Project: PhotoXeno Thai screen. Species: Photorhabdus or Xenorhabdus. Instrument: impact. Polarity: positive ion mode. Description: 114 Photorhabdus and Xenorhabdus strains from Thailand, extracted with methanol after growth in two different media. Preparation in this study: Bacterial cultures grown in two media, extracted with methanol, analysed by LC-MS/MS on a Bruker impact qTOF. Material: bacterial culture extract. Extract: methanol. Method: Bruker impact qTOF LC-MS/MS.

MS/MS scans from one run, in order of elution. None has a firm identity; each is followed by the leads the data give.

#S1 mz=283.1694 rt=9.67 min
> 283.169 0.206 [precursor]
> 270.089 0.034
> 270.053 0.040
> 225.090 0.077 [C15H13O2+]
> 214.095 0.156
> 213.091 1.000 [C14H13O2+]
> 199.076 0.044 [C13H11O2+]
> 195.080 0.084 [C14H11O+]
> 177.070 0.070
> 167.085 0.144 [C13H11+]
> 165.070 0.069 [C13H9+]
> 152.062 0.077
> 136.047 0.051
> 135.043 0.586 [C8H7O2+]
> 123.043 0.086 [C7H7O2+]
> 121.027 0.047 [C7H5O2+]
> 107.048 0.341 [C7H7O+]
> 103.053 0.087 [C8H7+]
Annotation?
Ion formula probably C19H23O2+.

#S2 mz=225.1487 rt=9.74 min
> 225.148 1.000 [precursor]
> 197.154 0.032 [C12H21O2+]
> 153.054 0.034 [C8H9O3+]
> 141.051 0.042
> 140.046 0.328
> 137.059 0.026 [C8H9O2+]
> 127.110 0.034 [C8H15O+]
> 127.038 0.051 [C6H7O3+]
> 125.023 0.031 [C6H5O3+]
> 123.042 0.032 [C7H7O2+]
> 112.050 0.041
> 111.043 0.029 [C6H7O2+]
> 109.064 0.046 [C7H9O+]
> 109.027 0.036 [C6H5O2+]
> 105.068 0.050 [C8H9+]
> 97.027 0.103 [C5H5O2+]
> 95.085 0.026 [C7H11+]
> 95.048 0.134 [C6H7O+]
Identity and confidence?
Ion formula probably C13H21O3+.

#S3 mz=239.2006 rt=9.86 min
> 168.058 0.064
> 165.074 0.051
> 152.061 0.057
> 137.133 0.108 [C10H17+]
> 125.096 0.054 [C8H13O+]
> 123.118 0.290 [C9H15+]
> 121.100 0.058 [C9H13+]
> 119.083 0.061
> 113.094 0.086 [C7H13O+]
> 109.101 0.496 [C8H13+]
> 109.062 0.074
> 107.083 0.163 [C8H11+]
> 106.072 0.115
> 105.068 1.000 [C8H9+]
> 103.053 0.104 [C8H7+]
> 97.101 0.099 [C7H13+]
> 96.088 0.140
> 95.085 0.900 [C7H11+]
Best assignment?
Ion formula probably C15H27O2+.

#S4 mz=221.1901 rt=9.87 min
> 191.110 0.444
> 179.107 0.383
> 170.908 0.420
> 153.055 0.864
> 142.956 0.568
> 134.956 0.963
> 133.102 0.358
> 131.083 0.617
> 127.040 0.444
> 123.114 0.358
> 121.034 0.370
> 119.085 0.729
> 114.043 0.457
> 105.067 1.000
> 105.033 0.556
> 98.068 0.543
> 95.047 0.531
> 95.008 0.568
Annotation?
Ion formula probably C15H25O+. Another ion of the same compound would help confirm this. Much of the strong signal is not assigned to this ion.

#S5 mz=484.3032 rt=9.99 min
> 423.190 0.134
> 405.239 0.134 [C20H38O6P+]
> 343.283 0.327 [C20H39O4+]
> 325.274 0.093 [C20H37O3+]
> 264.158 0.186 [C15H22NO3+]
> 216.066 0.104
> 197.021 0.497
> 173.020 0.190
> 167.979 0.146
> 155.010 0.408
> 133.085 0.209 [C6H13O3+]
> 124.080 0.095
> 120.964 0.113
> 117.091 0.094 [C6H13O2+]
> 117.054 1.000 [C5H9O3+]
> 102.066 0.138
> 98.983 0.335 [H4O4P+]
> 95.083 0.081 [C7H11+]
What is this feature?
Tentatively the lipid LPE 17:0;O (C22H46NO8P, [M+H]+).

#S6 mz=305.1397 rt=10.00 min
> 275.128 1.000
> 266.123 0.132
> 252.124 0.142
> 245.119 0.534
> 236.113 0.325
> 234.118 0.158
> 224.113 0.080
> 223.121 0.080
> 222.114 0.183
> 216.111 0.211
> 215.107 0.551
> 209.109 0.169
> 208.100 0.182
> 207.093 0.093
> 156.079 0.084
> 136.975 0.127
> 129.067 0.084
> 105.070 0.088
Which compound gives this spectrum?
Losses from the precursor: CH2O to 275.128, C2H4O2 to 245.119. No formula scored well. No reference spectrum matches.

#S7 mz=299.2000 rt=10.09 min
> 299.198 0.426 [precursor]
> 297.185 0.873
> 257.049 0.168
> 256.781 0.397
> 225.092 0.275
> 213.091 1.000 [C14H13O2+]
> 167.087 0.299
> 165.071 0.291
> 157.064 0.168 [C11H9O+]
> 155.084 0.168 [C12H11+]
> 135.044 0.463 [C8H7O2+]
> 131.049 0.197 [C9H7O+]
> 129.068 0.324 [C10H9+]
> 128.063 0.283
> 117.068 0.537 [C9H9+]
> 115.054 0.316 [C9H7+]
> 107.047 0.492 [C7H7O+]
> 105.068 0.639 [C8H9+]
Which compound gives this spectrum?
Ion formula probably C20H27O2+.
Structure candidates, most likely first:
  0.07 Norethynodrel, C#CC1(O)CCC2C3CCC4=C(CCC(=O)C4)C3CCC21C as [M+H]+
  0.03 15-deoxy-PGJ2, CCCCCC=CC=C1C(=O)C=CC1CC=CCCCC(=O)O as [M+H-H2O]+
  0.90 other

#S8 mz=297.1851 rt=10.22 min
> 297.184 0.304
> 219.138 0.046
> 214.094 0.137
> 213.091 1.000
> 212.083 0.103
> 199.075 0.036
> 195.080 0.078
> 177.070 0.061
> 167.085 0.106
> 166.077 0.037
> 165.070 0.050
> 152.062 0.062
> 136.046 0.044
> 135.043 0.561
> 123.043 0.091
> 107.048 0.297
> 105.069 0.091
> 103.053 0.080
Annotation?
Reads as calcium adduct ion (CaC17H30Na+).

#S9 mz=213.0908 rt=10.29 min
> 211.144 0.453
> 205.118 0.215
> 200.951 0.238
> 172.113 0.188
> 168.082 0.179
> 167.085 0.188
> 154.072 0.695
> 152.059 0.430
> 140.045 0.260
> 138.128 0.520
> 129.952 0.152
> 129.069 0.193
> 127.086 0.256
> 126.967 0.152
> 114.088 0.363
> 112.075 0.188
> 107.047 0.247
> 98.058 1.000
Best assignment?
Losses from the precursor: CH2O2 to 167.085. Fragments with one fitting formula: 138.128 C9H16N+. No formula scored well. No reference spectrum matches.

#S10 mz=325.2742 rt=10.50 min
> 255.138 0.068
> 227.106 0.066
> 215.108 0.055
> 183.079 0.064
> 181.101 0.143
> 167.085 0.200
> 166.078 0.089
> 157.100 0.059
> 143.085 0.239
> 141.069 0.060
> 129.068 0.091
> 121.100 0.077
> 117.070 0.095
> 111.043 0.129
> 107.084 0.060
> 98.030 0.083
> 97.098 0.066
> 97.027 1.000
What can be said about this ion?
Ranked ion formulas (unconfirmed): C20H37O3+ (score 0.25, explains 67%). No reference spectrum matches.

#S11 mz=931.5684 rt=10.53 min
> 454.292 0.126
> 313.274 0.181
> 221.138 0.165
> 210.117 0.101
> 188.103 0.224
> 177.113 0.484
> 175.097 0.090
> 168.107 0.094
> 166.090 0.193
> 155.099 0.137
> 146.093 0.239
> 144.076 0.177
> 133.085 1.000 [C6H13O3+]
> 124.080 0.483
> 117.090 0.393 [C6H13O2+]
> 115.075 0.137 [C6H11O2+]
> 102.066 0.375
> 99.079 0.191 [C6H11O+]
Which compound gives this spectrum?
Tentatively the lipid LPE 17:1 (C22H44NO7P, [2M+H]+). Another ion of the same compound would help confirm this.

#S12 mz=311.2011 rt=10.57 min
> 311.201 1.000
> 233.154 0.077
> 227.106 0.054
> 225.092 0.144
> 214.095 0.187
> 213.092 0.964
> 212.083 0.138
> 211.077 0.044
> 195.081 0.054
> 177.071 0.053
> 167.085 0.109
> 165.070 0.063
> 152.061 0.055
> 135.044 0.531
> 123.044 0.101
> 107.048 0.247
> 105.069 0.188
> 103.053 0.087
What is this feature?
Ranked ion formulas (unconfirmed): C21H27O2+ (score 0.34, explains 94%); C18H31O2S+ (score 0.25, explains 91%). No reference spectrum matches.

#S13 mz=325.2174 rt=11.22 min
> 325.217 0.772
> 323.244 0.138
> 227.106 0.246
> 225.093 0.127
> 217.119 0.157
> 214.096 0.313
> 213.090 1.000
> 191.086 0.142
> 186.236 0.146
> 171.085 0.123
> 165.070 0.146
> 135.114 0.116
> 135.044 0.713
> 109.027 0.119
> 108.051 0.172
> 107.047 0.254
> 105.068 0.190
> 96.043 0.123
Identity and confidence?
Ranked ion formulas (unconfirmed): C22H29O2+ (score 0.16, explains 67%). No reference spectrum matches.

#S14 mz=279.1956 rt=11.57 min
> 279.196 0.262 [precursor]
> 223.136 0.107
> 220.091 0.102
> 209.118 0.099 [C12H17O3+]
> 195.103 0.090 [C11H15O3+]
> 153.054 0.541 [C8H9O3+]
> 141.054 0.263 [C7H9O3+]
> 140.046 0.290
> 125.059 0.218 [C7H9O2+]
> 125.023 1.000 [C6H5O3+]
> 113.059 0.094 [C6H9O2+]
> 111.043 0.095 [C6H7O2+]
> 107.085 0.088 [C8H11+]
> 105.069 0.095 [C8H9+]
> 97.099 0.089 [C7H13+]
> 97.064 0.163 [C6H9O+]
> 97.027 0.091 [C5H5O2+]
> 95.084 0.129 [C7H11+]
Best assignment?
Tentatively 4-methoxy-6-undec-10-enylpyran-2-one, C=CCCCCCCCCCc1cc(OC)cc(=O)o1 or a related isomer (C17H26O3, [M+H]+).
Structure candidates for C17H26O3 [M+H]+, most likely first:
  0.63 4-methoxy-6-undec-10-enylpyran-2-one, C=CCCCCCCCCCc1cc(OC)cc(=O)o1
  0.37 other
